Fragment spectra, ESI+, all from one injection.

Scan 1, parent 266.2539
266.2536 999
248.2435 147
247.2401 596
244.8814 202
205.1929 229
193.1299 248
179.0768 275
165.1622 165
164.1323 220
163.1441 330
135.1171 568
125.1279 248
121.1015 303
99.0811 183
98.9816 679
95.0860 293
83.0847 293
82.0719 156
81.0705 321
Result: No confident formula. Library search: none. Retention time: 8.3 min.

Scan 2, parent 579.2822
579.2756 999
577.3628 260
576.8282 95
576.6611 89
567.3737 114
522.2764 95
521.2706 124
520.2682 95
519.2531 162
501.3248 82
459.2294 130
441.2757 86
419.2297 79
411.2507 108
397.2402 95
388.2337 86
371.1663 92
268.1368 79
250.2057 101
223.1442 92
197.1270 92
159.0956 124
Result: Ion formula probably C30H43O11+. A better scan would help confirm this. Retention time: 5.4 min.

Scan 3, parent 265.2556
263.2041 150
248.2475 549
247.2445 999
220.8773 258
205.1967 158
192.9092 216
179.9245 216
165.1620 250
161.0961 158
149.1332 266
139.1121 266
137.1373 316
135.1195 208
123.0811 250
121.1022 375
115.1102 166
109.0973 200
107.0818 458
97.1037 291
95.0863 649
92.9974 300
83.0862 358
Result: Precursor loses H2O to 247.2445. No confident formula. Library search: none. Retention time: 8.4 min.

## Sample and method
Source: Homo sapiens
Acquired on: maXis impact HD
Material: stool (fecal swab)
Method: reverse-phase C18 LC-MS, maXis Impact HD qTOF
Extract: 90% ethanol-water
Title: American Gut Phase 1 - Metabolomics
